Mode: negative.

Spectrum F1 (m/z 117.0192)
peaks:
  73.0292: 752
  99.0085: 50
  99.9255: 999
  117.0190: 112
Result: The ion is C4H5O4-. The spectrum may be mixed. Retention 2.2 min. CE 35.

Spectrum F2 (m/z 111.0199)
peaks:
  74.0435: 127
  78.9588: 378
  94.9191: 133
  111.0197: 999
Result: Tentative composition C4H3N2O2-. A better scan would help confirm this. Retention 2.2 min. CE 35.

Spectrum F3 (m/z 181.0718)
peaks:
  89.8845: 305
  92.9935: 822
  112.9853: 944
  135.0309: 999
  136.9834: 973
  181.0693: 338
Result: Tentative composition C6H13O6-. A better scan would help confirm this. Much of the strong signal is not assigned to this ion. Retention 2.2 min. CE 35.

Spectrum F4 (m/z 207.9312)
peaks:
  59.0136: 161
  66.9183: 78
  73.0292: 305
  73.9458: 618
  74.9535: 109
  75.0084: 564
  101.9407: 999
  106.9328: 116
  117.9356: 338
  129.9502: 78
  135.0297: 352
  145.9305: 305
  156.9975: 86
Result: Likely iron adduct ion: FeC3H4O7-. Estimated probability 0.71. Retention 2.2 min. CE 35.

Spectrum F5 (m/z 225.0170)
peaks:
  59.0136: 999  # C2H3O2- (loss of C4H7O5P)
  60.0137: 244
  71.0135: 522  # C3H3O2- (loss of C3H7O5P)
  89.0242: 595  # C3H5O3- (loss of C3H5O4P)
  112.0542: 223
  179.0555: 289
  192.1118: 287
Result: Tentative composition C6H10O7P-. A better scan would help confirm this. Estimated probability 0.73. Retention 2.2 min. CE 35.

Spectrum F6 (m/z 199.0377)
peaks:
  62.9638: 999
  78.9587: 285  # O3P- (loss of C5H12O3)
  80.9743: 518  # H2O3P- (loss of C5H10O3)
  96.9693: 210  # H2O4P- (loss of C5H10O2)
  98.9562: 61
  114.9512: 138
  142.9464: 59
  199.0370: 339  # precursor
Result: The ion is C5H12O6P-. A better scan would help confirm this. Estimated probability 0.98. Retention 2.2 min. CE 35.

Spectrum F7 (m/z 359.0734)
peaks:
  71.0135: 450  # C3H3O2-
  96.9693: 32
  114.9338: 75
  115.0033: 999  # C4H3O4-
Result: Tentative composition C13H15N2O10-. Estimated probability 0.60. Retention 2.2 min. CE 35.

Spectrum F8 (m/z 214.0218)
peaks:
  61.9881: 999
  108.0200: 118  # C4H2N3O- (loss of CH2N2O4)
  151.0258: 342
Result: Tentative composition C5H4N5O5-. Estimated probability 0.78. Retention 2.2 min. CE 35.

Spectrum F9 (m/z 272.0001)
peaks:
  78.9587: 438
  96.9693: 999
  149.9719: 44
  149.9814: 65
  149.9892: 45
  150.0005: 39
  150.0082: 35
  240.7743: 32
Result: Reads as inorganic or metal-containing ion. Estimated probability 0.80. Retention 2.2 min. CE 35.

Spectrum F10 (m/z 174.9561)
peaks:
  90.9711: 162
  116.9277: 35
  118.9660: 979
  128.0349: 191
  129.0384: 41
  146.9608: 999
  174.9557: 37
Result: Likely calcium adduct ion: CaC3H3O6-. Estimated probability 0.89. Retention 2.2 min. CE 35.

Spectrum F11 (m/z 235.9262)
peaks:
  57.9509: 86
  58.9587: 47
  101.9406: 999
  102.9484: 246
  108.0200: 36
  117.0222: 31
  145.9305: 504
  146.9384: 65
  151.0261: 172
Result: Reads as inorganic or metal-containing ion. Estimated probability 0.80. Retention 2.2 min. CE 35.

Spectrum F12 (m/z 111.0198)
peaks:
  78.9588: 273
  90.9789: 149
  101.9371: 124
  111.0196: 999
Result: Tentative composition C4H3N2O2-. A better scan would help confirm this. Retention 2.2 min. CE 35.

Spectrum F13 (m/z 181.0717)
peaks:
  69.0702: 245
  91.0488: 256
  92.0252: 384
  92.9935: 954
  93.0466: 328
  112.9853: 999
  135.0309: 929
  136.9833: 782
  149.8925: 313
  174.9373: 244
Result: Tentative composition C6H13O6-. A better scan would help confirm this. Much of the strong signal is not assigned to this ion. Retention 2.2 min. CE 35.

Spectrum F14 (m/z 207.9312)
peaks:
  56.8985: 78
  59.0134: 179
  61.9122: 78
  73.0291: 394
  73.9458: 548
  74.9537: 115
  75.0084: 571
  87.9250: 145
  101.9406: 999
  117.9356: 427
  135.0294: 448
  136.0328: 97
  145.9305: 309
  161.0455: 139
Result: Likely iron adduct ion: FeC3H4O7-. Estimated probability 0.71. Retention 2.3 min. CE 35.

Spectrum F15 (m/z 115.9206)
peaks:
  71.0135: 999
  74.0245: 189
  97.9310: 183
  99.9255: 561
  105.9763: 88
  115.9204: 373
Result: Reads as inorganic or metal-containing ion. Estimated probability 0.80. Retention 2.3 min. CE 35.

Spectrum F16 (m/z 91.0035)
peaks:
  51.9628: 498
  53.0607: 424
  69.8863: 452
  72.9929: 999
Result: Tentative composition C2H3O4-. A better scan would help confirm this. Much of the strong signal is not assigned to this ion. Retention 2.3 min. CE 35.

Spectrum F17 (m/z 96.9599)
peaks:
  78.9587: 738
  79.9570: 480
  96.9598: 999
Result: The ion is HO4S-. Possibly formed in the source. Retention 2.3 min. CE 35.

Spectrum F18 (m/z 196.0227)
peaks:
  128.0349: 999  # C5H6NO3- (loss of CHNaO2)
Result: [M-H+HCOONa]- of C5H7NO3, probably Pyroglutamic acid, O=C1CCC(C(=O)O)N1. Another ion of the same compound would help confirm this. Estimated probability 0.72. Retention 2.3 min. CE 35.

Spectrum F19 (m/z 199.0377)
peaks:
  62.9638: 999
  65.9713: 36
  78.9587: 352  # O3P- (loss of C5H12O3)
  80.9744: 440  # H2O3P- (loss of C5H10O3)
  96.9405: 43
  96.9692: 215  # H2O4P- (loss of C5H10O2)
  98.9564: 142
  114.9513: 208
  142.9465: 84
  186.9912: 40
  199.0373: 343  # precursor
Result: The ion is C5H12O6P-. A better scan would help confirm this. Estimated probability 0.98. Retention 2.3 min. CE 35.

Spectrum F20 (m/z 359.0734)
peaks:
  71.0135: 547  # C3H3O2-
  96.9695: 32
  114.9339: 113
  115.0034: 999  # C4H3O4-
Result: Tentative composition C13H15N2O10-. Estimated probability 0.60. Retention 2.3 min. CE 35.

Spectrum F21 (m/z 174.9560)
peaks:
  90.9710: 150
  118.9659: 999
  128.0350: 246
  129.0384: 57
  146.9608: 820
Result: Likely calcium adduct ion: CaC3H3O6-. Estimated probability 0.89. Retention 2.3 min. CE 35.

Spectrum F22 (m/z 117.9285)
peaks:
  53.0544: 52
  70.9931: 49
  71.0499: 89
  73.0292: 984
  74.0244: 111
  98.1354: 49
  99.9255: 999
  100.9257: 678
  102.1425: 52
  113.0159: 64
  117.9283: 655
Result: Reads as inorganic or metal-containing ion. A better scan would help confirm this. Estimated probability 0.78. Retention 2.3 min. CE 35.

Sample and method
Species: Homo sapiens
MS platform: Thermo Fusion Tribrid Orbitrap
Clinical group: ulcerative colitis
Material: colon biopsy
Treatment: after FMT-AID
Sample: factor: Post-FMT; sample source: Biopsy; chromatography: Reversed phase; ACQUITY UPLC CSH C18 (100 x 1 mm, 1.7 um)
Project: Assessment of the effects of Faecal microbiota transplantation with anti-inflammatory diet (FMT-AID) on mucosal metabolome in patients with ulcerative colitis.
